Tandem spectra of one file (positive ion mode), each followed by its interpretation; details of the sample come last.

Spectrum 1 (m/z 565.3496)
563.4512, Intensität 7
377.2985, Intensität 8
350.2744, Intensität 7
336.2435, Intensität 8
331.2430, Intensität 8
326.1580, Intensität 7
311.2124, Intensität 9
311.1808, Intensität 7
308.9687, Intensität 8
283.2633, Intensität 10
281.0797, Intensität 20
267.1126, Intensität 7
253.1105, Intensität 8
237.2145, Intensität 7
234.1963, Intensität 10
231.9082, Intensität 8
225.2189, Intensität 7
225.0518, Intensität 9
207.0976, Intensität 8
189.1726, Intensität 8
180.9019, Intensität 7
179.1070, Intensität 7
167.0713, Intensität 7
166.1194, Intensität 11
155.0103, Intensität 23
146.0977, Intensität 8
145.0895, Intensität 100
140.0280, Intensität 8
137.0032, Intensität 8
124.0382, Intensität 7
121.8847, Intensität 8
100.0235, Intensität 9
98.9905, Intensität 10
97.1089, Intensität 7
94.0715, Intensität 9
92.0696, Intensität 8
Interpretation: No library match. No formula scored well. Small ions: 167.0713 C9H11O3+, 92.0696 C3H10NO2+. Elutes at 8.5 min.

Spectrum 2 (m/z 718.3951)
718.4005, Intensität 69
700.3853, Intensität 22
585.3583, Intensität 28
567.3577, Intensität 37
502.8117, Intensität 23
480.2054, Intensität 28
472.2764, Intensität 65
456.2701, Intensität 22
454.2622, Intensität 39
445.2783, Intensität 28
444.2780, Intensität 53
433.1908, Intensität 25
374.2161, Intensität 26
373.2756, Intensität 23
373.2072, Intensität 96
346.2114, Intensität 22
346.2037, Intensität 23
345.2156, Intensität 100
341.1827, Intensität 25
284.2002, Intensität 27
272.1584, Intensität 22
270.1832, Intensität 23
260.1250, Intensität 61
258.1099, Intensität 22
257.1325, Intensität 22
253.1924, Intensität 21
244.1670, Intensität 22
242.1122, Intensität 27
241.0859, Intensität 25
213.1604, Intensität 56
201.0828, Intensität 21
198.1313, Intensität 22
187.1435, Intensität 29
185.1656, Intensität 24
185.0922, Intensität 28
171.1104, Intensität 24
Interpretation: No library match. No formula scored well. Neutral losses: H2O to 700.3853. Elutes at 3.6 min.

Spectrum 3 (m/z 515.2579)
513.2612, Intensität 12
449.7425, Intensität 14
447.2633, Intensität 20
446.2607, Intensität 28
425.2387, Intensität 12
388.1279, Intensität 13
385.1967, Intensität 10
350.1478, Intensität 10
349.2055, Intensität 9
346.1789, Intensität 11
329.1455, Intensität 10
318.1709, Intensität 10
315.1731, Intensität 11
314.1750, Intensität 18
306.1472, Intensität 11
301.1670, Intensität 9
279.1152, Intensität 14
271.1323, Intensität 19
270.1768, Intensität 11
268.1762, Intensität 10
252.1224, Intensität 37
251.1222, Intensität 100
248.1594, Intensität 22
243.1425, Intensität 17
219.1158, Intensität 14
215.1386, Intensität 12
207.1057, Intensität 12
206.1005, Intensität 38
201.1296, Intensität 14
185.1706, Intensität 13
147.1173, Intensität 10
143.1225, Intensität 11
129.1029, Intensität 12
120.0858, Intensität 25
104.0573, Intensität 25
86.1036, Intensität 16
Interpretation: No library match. No formula scored well. Small ions: 147.1173 C11H15+, 129.1029 C6H13N2O+. Elutes at 3.7 min.

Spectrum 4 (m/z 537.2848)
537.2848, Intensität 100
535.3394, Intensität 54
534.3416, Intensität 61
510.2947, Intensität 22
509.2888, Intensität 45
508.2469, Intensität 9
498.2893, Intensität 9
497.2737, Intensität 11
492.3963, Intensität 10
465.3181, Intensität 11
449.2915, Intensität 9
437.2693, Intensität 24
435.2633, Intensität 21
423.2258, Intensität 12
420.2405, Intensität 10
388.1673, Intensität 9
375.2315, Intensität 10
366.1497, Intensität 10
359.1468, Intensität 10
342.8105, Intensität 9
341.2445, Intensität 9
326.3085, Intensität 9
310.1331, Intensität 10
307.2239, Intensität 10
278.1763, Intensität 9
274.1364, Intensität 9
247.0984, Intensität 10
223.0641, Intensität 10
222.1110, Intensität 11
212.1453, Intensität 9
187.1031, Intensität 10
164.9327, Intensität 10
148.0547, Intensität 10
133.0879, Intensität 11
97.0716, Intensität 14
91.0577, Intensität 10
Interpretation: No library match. No formula scored well. Neutral losses: CO to 509.2888, C6H10O5 to 375.2315. Elutes at 8.6 min.

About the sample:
Organism: Mus musculus
MS platform: maXis
Study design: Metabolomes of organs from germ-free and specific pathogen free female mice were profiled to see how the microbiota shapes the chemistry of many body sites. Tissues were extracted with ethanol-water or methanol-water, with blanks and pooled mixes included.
Sample metadata: health: healthy; extract: methanol-water (1:1); genotype: specific pathogen free; method: extraction methanol-water (1:1); C18 positive ESI; sex: female
Data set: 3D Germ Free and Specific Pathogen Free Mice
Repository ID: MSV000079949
